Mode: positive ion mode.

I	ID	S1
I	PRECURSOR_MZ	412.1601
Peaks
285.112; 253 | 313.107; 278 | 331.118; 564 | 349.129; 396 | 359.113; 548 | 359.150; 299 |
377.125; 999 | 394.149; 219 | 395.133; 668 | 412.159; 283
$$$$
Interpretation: Ion formula C19H26NO9+; adduct and structure open. RT = 3.4 min.
Fragment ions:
285.112 = C17H17O4+
313.107 = C18H17O5+
331.118 = C18H19O6+
349.129 = C18H21O7+
359.113 = C19H19O7+
394.149 = C19H24NO8+
395.133 = C19H23O9+
412.159 = precursor

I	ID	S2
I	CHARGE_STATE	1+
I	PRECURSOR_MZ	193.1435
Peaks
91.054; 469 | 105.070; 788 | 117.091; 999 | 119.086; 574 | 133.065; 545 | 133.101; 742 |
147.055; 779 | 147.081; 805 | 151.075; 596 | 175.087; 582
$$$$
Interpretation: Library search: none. Formula: undetermined. Fragments with one fitting formula: 117.091 C6H13O2+. RT = 3.4 min

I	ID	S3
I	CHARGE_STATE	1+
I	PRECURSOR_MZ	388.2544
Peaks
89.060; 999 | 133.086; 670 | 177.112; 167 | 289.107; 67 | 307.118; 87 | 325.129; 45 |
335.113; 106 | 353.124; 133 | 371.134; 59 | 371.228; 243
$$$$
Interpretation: Likely Octaethylene glycol, OCCOCCOCCOCCOCCOCCOCCOCCO (C16H34O9, [M+NH4]+). RT = 3.4 min.
Fragment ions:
89.060 = C4H9O2+ (piece *CCOCCO)
177.112 = C8H17O4+ (piece *CCOCCOCCOCCO)
371.228 = C16H35O9+
Structure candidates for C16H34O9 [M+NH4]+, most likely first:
Octaethylene glycol, OCCOCCOCCOCCOCCOCCOCCOCCO (0.87)
not listed (0.13)

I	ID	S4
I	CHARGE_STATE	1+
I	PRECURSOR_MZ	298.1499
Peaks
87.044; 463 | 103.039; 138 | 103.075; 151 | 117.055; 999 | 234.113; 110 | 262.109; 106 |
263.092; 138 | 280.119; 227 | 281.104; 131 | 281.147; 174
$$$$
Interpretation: [M+NH4]+ of C11H20O8; a weak lead is COC(=O)COCCOCCOCCOCC(=O)O or something close to it. RT = 3.4 min.
Fragment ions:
87.044 = C4H7O2+
103.039 = C4H7O3+
103.075 = C5H11O2+
117.055 = C5H9O3+
Structure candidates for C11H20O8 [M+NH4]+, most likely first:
COC(=O)COCCOCCOCCOCC(=O)O (0.16)
not listed (0.84)

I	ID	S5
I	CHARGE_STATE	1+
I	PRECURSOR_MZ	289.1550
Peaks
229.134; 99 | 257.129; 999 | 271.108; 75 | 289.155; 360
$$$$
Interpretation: [M+H]+ of C16H20N2O3; best candidate, uncertain: COC(=O)c1ccc(C)cc1C1=NC(C)(C(C)C)C(=O)N1. RT = 3.5 min.
Fragment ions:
229.134 = C14H17N2O+
257.129 = C15H17N2O2+
289.155 = precursor
Structure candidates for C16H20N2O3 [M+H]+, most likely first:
COC(=O)c1ccc(C)cc1C1=NC(C)(C(C)C)C(=O)N1 (0.62)
Imazamethabenz methyl (meta), COC(=O)c1cc(C)ccc1C1=NC(C)(C(C)C)C(=O)N1 (0.16)
Rollipyrrole, C=CC1=C(C)C(=O)NC1(C=C1NC(=O)C(CC)=C1C)OC (0.06)
CCC1=C(C)C(=O)NC1=Cc1[nH]c(C)c(C(=O)OC)c1C (0.04)
not listed (0.12)

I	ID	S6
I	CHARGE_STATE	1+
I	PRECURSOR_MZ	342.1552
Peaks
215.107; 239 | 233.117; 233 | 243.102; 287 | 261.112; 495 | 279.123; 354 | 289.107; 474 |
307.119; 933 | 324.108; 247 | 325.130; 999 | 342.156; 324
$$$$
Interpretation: Ion formula C16H24NO7+; adduct and structure open. RT = 3.5 min.
Fragment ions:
215.107 = C14H15O2+
233.117 = C14H17O3+
243.102 = C15H15O3+
261.112 = C15H17O4+
279.123 = C15H19O5+
289.107 = C16H17O5+
307.119 = C16H19O6+
342.156 = precursor

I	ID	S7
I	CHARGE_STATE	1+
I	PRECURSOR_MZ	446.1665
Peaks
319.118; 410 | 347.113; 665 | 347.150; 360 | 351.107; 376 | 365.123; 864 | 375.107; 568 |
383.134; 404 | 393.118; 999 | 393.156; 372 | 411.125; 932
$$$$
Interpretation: Likely formula C19H24O11 ([M+NH4]+, ion C19H28NO11+). RT = 3.5 min.
Fragment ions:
319.118 = C17H19O6+
347.113 = C18H19O7+
351.107 = C17H19O8+
365.123 = C18H21O8+
375.107 = C19H19O8+
383.134 = C18H23O9+
393.118 = C19H21O9+

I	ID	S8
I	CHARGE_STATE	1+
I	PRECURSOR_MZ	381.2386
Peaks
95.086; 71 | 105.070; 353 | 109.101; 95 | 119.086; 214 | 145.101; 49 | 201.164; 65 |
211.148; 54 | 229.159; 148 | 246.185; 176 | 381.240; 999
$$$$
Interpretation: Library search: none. Ranked ion formulas (unconfirmed): C20H33N2O5+ (score 0.44, explains 78%). Fragments with one fitting formula: 119.086 C9H11+, 109.101 C8H13+, 105.070 C8H9+, 95.086 C7H11+. RT = 3.5 min

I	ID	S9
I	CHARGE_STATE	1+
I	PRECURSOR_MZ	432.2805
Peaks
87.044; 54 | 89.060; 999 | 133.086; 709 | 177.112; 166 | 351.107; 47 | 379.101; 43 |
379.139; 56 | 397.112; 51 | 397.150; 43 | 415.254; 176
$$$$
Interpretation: Likely Nonaethylene glycol, OCCOCCOCCOCCOCCOCCOCCOCCOCCO or a close isomer (C18H38O10, [M+NH4]+). RT = 3.6 min.
Fragment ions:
87.044 = C4H7O2+
89.060 = C4H9O2+
177.112 = C8H17O4+
415.254 = C18H39O10+
Structure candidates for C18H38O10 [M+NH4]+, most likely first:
Nonaethylene glycol, OCCOCCOCCOCCOCCOCCOCCOCCOCCO (0.47)
not listed (0.53)

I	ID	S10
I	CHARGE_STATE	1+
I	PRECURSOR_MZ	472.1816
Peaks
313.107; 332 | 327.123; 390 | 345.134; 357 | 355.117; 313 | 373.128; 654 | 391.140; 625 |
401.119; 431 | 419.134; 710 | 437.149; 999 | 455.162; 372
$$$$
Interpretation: Likely formula C21H26O11 ([M+NH4]+, ion C21H30NO11+). RT = 3.6 min.
Fragment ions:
313.107 = C18H17O5+
327.123 = C19H19O5+
345.134 = C19H21O6+
355.117 = C20H19O6+
373.128 = C20H21O7+
419.134 = C21H23O9+

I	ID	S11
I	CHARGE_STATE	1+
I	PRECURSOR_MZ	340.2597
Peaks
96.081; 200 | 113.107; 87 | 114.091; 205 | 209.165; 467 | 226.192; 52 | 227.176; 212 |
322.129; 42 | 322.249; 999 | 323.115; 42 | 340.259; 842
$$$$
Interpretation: Likely O=C1CCCCCNC(=O)CCCCCNC(=O)CCCCCN1 (C18H33N3O3, [M+H]+). RT = 3.6 min.
Fragment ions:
96.081 = C6H10N+
113.107 = C6H13N2+
114.091 = C6H12NO+
209.165 = C12H21N2O+
226.192 = C12H24N3O+
227.176 = C12H23N2O2+
322.249 = C18H32N3O2+
340.259 = precursor
Structure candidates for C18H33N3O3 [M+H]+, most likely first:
O=C1CCCCCNC(=O)CCCCCNC(=O)CCCCCN1 (0.74)
not listed (0.26)

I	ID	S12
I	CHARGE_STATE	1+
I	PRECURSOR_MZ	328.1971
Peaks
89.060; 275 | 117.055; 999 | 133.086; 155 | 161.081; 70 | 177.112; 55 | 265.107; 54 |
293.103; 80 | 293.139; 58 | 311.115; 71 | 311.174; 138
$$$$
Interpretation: [M+NH4]+ of C13H26O8; a weak lead is COC(=O)COCCOCCOCCOCCOCCO or something close to it. RT = 3.7 min.
Fragment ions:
89.060 = C4H9O2+
117.055 = C5H9O3+
161.081 = C7H13O4+
177.112 = C8H17O4+
Structure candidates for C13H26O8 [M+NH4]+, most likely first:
COC(=O)COCCOCCOCCOCCOCCO (0.24)
not listed (0.76)

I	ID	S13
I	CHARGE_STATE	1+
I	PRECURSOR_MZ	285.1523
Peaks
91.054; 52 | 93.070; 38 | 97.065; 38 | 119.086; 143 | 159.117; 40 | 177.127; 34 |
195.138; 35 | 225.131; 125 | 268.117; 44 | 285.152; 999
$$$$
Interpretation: Best ion formula, uncertain: C15H25O3S+. RT = 3.7 min.
Fragment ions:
91.054 = C7H7+
93.070 = C7H9+
97.065 = C6H9O+
119.086 = C9H11+
159.117 = C12H15+
177.127 = C12H17O+
195.138 = C12H19O2+
225.131 = C13H21OS+
285.152 = precursor

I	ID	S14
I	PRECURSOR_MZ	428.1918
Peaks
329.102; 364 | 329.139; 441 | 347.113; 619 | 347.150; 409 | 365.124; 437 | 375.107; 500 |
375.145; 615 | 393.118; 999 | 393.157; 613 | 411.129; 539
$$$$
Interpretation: Likely formula C20H26O9 ([M+NH4]+, ion C20H30NO9+). RT = 3.8 min.
Fragment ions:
329.102 = C18H17O6+
329.139 = C19H21O5+
347.113 = C18H19O7+
347.150 = C19H23O6+
365.124 = C18H21O8+
375.145 = C20H23O7+

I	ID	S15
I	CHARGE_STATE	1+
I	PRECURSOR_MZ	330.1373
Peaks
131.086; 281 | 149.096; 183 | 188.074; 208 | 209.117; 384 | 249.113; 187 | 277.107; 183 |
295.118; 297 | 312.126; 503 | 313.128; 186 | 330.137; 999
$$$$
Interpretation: Best ion formula, uncertain: C15H24NO5S+. RT = 3.9 min.
Fragment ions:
188.074 = C8H14NO2S+
209.117 = C12H17O3+
249.113 = C14H17O4+
312.126 = C15H22NO4S+
330.137 = precursor

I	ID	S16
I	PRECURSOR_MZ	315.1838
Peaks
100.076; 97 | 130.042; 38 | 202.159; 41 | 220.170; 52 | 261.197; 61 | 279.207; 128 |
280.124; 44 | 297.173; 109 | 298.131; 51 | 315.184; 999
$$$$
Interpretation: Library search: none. Formula: undetermined. Losses from the precursor: H2O to 297.173, HCl to 279.207. Fragments with one fitting formula: 100.076 C5H10NO+. RT = 4.0 min

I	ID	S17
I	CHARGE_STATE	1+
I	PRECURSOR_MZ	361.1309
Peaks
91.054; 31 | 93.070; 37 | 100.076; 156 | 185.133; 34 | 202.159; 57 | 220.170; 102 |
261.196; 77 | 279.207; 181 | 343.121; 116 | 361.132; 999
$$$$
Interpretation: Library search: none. Formula: undetermined. Losses from the precursor: H2O to 343.121. Fragments with one fitting formula: 100.076 C5H10NO+, 93.070 C7H9+, 91.054 C7H7+. Possible markers: 91.054 (benzyl or tropylium). RT = 4.1 min

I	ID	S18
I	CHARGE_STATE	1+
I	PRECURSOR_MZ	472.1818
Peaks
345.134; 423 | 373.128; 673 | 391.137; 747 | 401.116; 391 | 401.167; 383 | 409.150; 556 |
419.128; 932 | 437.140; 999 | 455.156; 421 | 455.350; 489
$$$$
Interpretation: Likely formula C21H26O11 ([M+NH4]+, ion C21H30NO11+). RT = 4.2 min

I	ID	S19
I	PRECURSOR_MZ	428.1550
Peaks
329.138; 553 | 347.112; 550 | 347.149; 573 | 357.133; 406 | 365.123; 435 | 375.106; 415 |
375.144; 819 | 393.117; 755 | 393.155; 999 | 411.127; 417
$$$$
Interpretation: Likely formula C19H22O10 ([M+NH4]+, ion C19H26NO10+). RT = 4.2 min.
Fragment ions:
347.112 = C18H19O7+
365.123 = C18H21O8+

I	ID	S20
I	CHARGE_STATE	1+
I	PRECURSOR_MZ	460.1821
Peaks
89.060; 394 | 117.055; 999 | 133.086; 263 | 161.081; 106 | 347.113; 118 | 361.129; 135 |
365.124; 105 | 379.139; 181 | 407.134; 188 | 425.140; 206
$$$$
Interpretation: Likely formula C20H26O11 ([M+NH4]+, ion C20H30NO11+). RT = 4.4 min.
Fragment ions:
89.060 = C4H9O2+
117.055 = C5H9O3+
161.081 = C7H13O4+
347.113 = C18H19O7+
361.129 = C19H21O7+
365.124 = C18H21O8+
379.139 = C19H23O8+
407.134 = C20H23O9+

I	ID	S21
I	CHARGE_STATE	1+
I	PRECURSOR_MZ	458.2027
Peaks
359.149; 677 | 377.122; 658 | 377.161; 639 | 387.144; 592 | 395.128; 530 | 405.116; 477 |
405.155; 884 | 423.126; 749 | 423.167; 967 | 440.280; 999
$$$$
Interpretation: Likely formula C21H28O10 ([M+NH4]+, ion C21H32NO10+). RT = 4.4 min.
Fragment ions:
359.149 = C20H23O6+
377.122 = C19H21O8+
377.161 = C20H25O7+
387.144 = C21H23O7+
405.155 = C21H25O8+

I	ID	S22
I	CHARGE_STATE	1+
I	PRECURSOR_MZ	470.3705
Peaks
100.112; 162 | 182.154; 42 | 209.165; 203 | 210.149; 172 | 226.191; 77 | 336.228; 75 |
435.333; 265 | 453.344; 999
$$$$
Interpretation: [M+NH4]+ of C24H44N4O4; best candidate, uncertain: O=C1CCCCC(=O)NCCCCCCNC(=O)CCCCC(=O)NCCCCCCN1. RT = 4.5 min.
Fragment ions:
100.112 = C6H14N+
182.154 = C11H20NO+
209.165 = C12H21N2O+
210.149 = C12H20NO2+
226.191 = C12H24N3O+
435.333 = C24H43N4O3+
453.344 = C24H45N4O4+
Structure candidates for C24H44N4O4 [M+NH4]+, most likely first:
O=C1CCCCC(=O)NCCCCCCNC(=O)CCCCC(=O)NCCCCCCN1 (0.68)
not listed (0.32)

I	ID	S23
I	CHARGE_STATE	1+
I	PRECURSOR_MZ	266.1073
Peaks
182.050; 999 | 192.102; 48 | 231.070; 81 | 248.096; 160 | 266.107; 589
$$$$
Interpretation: Likely CSc1nc(NCC=C(C)CO)c2[nH]cnc2n1 (C11H15N5OS, [M+H]+). RT = 4.5 min.
Fragment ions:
182.050 = C6H8N5S+ (piece *Nc1nc(SC)nc2nc[nH]c12)
231.070 = C11H11N4S+
248.096 = C11H14N5S+
266.107 = precursor
Structure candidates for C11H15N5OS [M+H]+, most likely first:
CSc1nc(NCC=C(C)CO)c2[nH]cnc2n1 (0.80)
not listed (0.20)

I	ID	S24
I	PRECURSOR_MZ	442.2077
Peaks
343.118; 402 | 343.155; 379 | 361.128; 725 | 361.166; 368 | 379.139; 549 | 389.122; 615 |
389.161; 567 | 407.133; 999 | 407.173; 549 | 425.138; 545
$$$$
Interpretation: Likely formula C21H28O9 ([M+NH4]+, ion C21H32NO9+). RT = 4.5 min.
Fragment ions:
343.118 = C19H19O6+
343.155 = C20H23O5+
361.128 = C19H21O7+
361.166 = C20H25O6+
379.139 = C19H23O8+
389.161 = C21H25O7+

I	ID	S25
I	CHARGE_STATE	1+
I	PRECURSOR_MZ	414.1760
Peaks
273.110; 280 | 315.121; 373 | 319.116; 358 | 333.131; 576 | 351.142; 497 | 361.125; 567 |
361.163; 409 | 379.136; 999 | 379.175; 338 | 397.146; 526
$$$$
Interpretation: Ion formula C19H28NO9+; adduct and structure open. A better scan would help confirm this. RT = 4.9 min

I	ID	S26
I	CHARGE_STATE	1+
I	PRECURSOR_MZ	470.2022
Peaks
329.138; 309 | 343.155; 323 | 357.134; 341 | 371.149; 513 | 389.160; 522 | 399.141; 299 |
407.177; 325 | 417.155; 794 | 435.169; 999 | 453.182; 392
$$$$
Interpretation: Likely formula C22H28O10 ([M+NH4]+, ion C22H32NO10+). RT = 4.9 min.
Fragment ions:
329.138 = C19H21O5+
343.155 = C20H23O5+
357.134 = C20H21O6+
371.149 = C21H23O6+
389.160 = C21H25O7+
417.155 = C22H25O8+

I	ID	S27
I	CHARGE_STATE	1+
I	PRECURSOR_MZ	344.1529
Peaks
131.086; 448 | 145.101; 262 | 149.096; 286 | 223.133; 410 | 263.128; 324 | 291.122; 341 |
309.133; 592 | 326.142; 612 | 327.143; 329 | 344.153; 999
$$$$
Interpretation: Reads as calcium adduct ion (CaC10H30N3O5S+). RT = 4.9 min

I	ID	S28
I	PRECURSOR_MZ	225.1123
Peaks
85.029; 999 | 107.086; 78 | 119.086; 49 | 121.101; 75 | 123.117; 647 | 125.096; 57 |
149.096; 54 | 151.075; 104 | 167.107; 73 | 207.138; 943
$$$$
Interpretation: Likely formula C12H16O4 ([M+H]+, ion C12H17O4+). RT = 5.1 min.
Fragment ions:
85.029 = C4H5O2+
107.086 = C8H11+
119.086 = C9H11+
123.117 = C9H15+
125.096 = C8H13O+
151.075 = C9H11O2+
167.107 = C10H15O2+

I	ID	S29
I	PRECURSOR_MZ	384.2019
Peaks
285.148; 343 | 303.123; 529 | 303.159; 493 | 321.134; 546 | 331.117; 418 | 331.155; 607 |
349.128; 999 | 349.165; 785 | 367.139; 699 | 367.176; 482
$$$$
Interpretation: Likely formula C19H26O7 ([M+NH4]+, ion C19H30NO7+). RT = 5.2 min.
Fragment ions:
285.148 = C18H21O3+
303.123 = C17H19O5+
303.159 = C18H23O4+
321.134 = C17H21O6+
331.155 = C19H23O5+
349.165 = C19H25O6+
367.176 = C19H27O7+

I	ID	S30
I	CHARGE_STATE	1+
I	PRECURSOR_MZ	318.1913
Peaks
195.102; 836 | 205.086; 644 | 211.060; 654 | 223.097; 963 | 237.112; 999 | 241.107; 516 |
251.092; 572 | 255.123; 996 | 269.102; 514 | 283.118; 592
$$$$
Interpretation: Likely formula C15H24O6 ([M+NH4]+, ion C15H28NO6+). RT = 5.3 min.
Fragment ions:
205.086 = C12H13O3+
223.097 = C12H15O4+
237.112 = C13H17O4+
241.107 = C12H17O5+
255.123 = C13H19O5+

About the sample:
Source given for the study: Ocean Environmental Samples
Mass spectrometer: Q Exactive
Sample metadata: method: Q Exactive; setting: ocean, CCE P2107 cruise
Study: 220420 CCEP2107JA EnvMetabOrbi
Tags: Ocean
